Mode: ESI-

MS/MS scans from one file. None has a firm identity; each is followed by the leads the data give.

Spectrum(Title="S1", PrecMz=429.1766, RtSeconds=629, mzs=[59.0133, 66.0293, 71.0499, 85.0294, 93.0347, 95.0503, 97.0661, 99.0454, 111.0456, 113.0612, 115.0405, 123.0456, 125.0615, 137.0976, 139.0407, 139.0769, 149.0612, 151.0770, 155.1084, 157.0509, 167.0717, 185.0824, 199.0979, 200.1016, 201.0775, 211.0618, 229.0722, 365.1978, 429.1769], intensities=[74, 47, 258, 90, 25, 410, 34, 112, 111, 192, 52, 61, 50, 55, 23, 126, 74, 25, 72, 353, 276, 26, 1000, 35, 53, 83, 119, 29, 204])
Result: Tentative composition C20H29O10-.
Fragment ions: 429.1769 C20H29O10- precursor; 229.0722 C10H13O6-; 211.0618 C10H11O5-; 201.0775 C9H13O5-; 199.0979 C10H15O4-; 167.0717 C9H11O3-; 157.0509 C7H9O4-; 155.1084 C9H15O2-; 149.0612 C9H9O2-; 139.0769 C8H11O2-; 137.0976 C9H13O-; 123.0456 C7H7O2-; 115.0405 C5H7O3-; 113.0612 C6H9O2-; 111.0456 C6H7O2-; 99.0454 C5H7O2-; 95.0503 C6H7O-; 85.0294 C4H5O2-; 71.0499 C4H7O-; 59.0133 C2H3O2-

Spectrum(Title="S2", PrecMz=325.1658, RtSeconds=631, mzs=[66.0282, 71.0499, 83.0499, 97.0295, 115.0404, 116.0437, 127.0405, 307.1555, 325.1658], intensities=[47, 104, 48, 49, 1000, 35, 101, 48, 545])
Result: Tentative composition C17H25O6-.
Ranked candidates for C17H26O6 [M-H]-: O=C(O)CCCCCC1CCC(=O)C1CCC(=O)CCC(=O)O (in silico): 7%; 10-(7-methoxy-3,6-dioxoheptyl)oxecane-2,7-dione, COCC(=O)CCC(=O)CCC1CCC(=O)CCCCC(=O)O1: 4%; not listed: 89%
Fragment ions: 325.1658 C17H25O6- precursor; 307.1555 C17H23O5- loss of H2O; 127.0405 C6H7O3- loss of C11H18O3; 115.0404 C5H7O3-; 97.0295 C5H5O2-; 83.0499 C5H7O-; 71.0499 C4H7O-

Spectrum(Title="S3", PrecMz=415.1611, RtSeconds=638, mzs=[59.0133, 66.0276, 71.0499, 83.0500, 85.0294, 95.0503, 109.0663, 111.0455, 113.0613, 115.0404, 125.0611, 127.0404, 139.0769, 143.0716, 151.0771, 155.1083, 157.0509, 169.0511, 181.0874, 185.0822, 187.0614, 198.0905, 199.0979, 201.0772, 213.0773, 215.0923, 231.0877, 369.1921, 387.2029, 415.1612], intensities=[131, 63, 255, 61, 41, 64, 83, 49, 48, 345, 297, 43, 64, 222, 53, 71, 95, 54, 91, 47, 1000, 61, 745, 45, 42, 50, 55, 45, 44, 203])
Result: Tentative composition C19H27O10-.
Fragment ions: 415.1612 C19H27O10- precursor; 231.0877 C10H15O6- loss of C9H12O4; 215.0923 C10H15O5-; 213.0773 C10H13O5-; 201.0772 C9H13O5-; 199.0979 C10H15O4-; 187.0614 C8H11O5-; 185.0822 C9H13O4-; 181.0874 C10H13O3-; 169.0511 C8H9O4-; 157.0509 C7H9O4-; 155.1083 C9H15O2-; 151.0771 C9H11O2-; 143.0716 C7H11O3-; 139.0769 C8H11O2-; 127.0404 C6H7O3-; 115.0404 C5H7O3-; 113.0613 C6H9O2-; 111.0455 C6H7O2-; 109.0663 C7H9O-; 95.0503 C6H7O-; 85.0294 C4H5O2-; 83.0500 C5H7O-; 71.0499 C4H7O-; 59.0133 C2H3O2-

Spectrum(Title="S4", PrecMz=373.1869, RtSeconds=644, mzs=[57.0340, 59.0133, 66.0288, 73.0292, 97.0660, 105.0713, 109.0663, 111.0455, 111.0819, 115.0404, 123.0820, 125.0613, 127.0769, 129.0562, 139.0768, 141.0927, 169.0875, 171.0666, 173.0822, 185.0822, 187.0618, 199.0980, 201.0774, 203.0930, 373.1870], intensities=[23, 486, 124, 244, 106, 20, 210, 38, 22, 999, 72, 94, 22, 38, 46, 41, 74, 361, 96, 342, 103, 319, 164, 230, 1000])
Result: Tentative composition C18H29O8-.
Fragment ions: 373.1870 C18H29O8- precursor; 203.0930 C9H15O5- loss of C9H14O3; 201.0774 C9H13O5- loss of C9H16O3; 199.0980 C10H15O4- loss of C8H14O4; 187.0618 C8H11O5- loss of C10H18O3; 185.0822 C9H13O4- loss of C9H16O4; 173.0822 C8H13O4-; 171.0666 C8H11O4-; 169.0875 C9H13O3-; 141.0927 C8H13O2-; 139.0768 C8H11O2-; 123.0820 C8H11O-; 115.0404 C5H7O3-; 109.0663 C7H9O-; 97.0660 C6H9O-; 73.0292 C3H5O2-; 59.0133 C2H3O2-

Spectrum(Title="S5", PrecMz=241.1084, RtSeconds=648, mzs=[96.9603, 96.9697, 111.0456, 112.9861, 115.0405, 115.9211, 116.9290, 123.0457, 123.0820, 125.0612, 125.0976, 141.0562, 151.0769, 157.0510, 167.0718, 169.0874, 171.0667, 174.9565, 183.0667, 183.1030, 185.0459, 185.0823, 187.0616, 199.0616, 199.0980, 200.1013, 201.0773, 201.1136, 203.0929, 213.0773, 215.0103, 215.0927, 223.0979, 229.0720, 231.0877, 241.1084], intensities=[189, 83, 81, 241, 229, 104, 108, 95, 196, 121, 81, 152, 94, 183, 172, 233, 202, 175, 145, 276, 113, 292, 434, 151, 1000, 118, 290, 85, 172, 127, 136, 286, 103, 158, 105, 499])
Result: Tentative composition C12H17O5-. A better scan would help confirm this.
Fragment ions: 241.1084 C12H17O5- precursor; 223.0979 C12H15O4- loss of H2O; 215.0927 C10H15O5- loss of C2H2; 213.0773 C10H13O5- loss of C2H4; 203.0929 C9H15O5- loss of C3H2; 201.0773 C9H13O5- loss of C3H4; 199.0980 C10H15O4- loss of C2H2O; 199.0616 C9H11O5- loss of C3H6; 187.0616 C8H11O5- loss of C4H6; 185.0823 C9H13O4- loss of C3H4O; 185.0459 C8H9O5- loss of C4H8; 183.1030 C10H15O3- loss of C2H2O2; 183.0667 C9H11O4- loss of C3H6O; 171.0667 C8H11O4- loss of C4H6O; 169.0874 C9H13O3- loss of C3H4O2; 167.0718 C9H11O3- loss of C3H6O2; 157.0510 C7H9O4- loss of C5H8O; 151.0769 C9H11O2- loss of C3H6O3; 141.0562 C7H9O3- loss of C5H8O2; 125.0976 C8H13O- loss of C4H4O4; 123.0820 C8H11O- loss of C4H6O4; 123.0457 C7H7O2- loss of C5H10O3; 115.0405 C5H7O3- loss of C7H10O2; 111.0456 C6H7O2- loss of C6H10O3

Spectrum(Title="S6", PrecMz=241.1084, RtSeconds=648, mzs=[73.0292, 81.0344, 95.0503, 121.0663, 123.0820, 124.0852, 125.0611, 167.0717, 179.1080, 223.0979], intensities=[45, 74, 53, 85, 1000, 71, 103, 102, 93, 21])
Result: Tentative composition C12H17O5-.
Fragment ions: 179.1080 C11H15O2- loss of CH2O3; 167.0717 C9H11O3- loss of C3H6O2; 123.0820 C8H11O- loss of C4H6O4; 121.0663 C8H9O- loss of C4H8O4; 95.0503 C6H7O- loss of C6H10O4; 81.0344 C5H5O- loss of C7H12O4; 73.0292 C3H5O2- loss of C9H12O3

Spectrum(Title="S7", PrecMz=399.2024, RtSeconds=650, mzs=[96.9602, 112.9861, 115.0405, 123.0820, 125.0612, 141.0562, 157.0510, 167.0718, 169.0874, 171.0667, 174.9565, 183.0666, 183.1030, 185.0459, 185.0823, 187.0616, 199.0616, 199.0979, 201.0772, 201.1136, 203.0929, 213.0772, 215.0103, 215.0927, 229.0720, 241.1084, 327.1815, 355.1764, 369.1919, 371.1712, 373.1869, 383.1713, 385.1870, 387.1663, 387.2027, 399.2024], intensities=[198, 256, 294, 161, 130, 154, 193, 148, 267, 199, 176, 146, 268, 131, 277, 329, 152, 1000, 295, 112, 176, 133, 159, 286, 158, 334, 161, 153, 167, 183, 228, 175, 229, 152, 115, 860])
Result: Tentative composition C20H31O8-. A better scan would help confirm this.
Fragment ions: 399.2024 C20H31O8- precursor; 385.1870 C19H29O8- loss of CH2; 383.1713 C19H27O8- loss of CH4; 373.1869 C18H29O8- loss of C2H2; 371.1712 C18H27O8- loss of C2H4; 369.1919 C19H29O7- loss of CH2O; 355.1764 C18H27O7- loss of C2H4O; 327.1815 C17H27O6- loss of C3H4O2; 241.1084 C12H17O5- loss of C8H14O3; 229.0720 C10H13O6- loss of C10H18O2; 215.0927 C10H15O5- loss of C10H16O3; 213.0772 C10H13O5- loss of C10H18O3; 203.0929 C9H15O5- loss of C11H16O3; 201.1136 C10H17O4- loss of C10H14O4; 201.0772 C9H13O5- loss of C11H18O3; 199.0979 C10H15O4-; 199.0616 C9H11O5-; 187.0616 C8H11O5-; 185.0823 C9H13O4-; 185.0459 C8H9O5-; 183.1030 C10H15O3-; 183.0666 C9H11O4-; 171.0667 C8H11O4-; 169.0874 C9H13O3-; 167.0718 C9H11O3-; 157.0510 C7H9O4-; 141.0562 C7H9O3-; 123.0820 C8H11O-; 115.0405 C5H7O3-

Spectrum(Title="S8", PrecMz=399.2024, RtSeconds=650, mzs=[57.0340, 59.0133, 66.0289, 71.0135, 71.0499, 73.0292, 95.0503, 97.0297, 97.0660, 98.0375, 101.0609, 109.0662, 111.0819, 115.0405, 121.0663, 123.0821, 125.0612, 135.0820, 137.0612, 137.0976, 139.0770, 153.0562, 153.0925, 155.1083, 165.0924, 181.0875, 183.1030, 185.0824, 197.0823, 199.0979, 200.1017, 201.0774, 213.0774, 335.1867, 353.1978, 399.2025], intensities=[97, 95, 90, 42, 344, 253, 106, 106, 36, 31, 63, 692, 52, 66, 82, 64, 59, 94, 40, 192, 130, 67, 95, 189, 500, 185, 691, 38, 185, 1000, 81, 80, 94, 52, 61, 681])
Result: Tentative composition C20H31O8-.
Fragment ions: 399.2025 C20H31O8- precursor; 353.1978 C19H29O6- loss of CH2O2; 335.1867 C19H27O5- loss of CH2O2 + H2O; 213.0774 C10H13O5- loss of C10H18O3; 201.0774 C9H13O5- loss of C11H18O3; 199.0979 C10H15O4-; 197.0823 C10H13O4-; 183.1030 C10H15O3-; 181.0875 C10H13O3-; 165.0924 C10H13O2-; 155.1083 C9H15O2-; 153.0925 C9H13O2-; 153.0562 C8H9O3-; 139.0770 C8H11O2-; 137.0976 C9H13O-; 135.0820 C9H11O-; 123.0821 C8H11O-; 121.0663 C8H9O-; 115.0405 C5H7O3-; 111.0819 C7H11O-; 109.0662 C7H9O-; 101.0609 C5H9O2-; 97.0297 C5H5O2-; 95.0503 C6H7O-; 73.0292 C3H5O2-; 71.0499 C4H7O-; 71.0135 C3H3O2-; 59.0133 C2H3O2-; 57.0340 C3H5O-
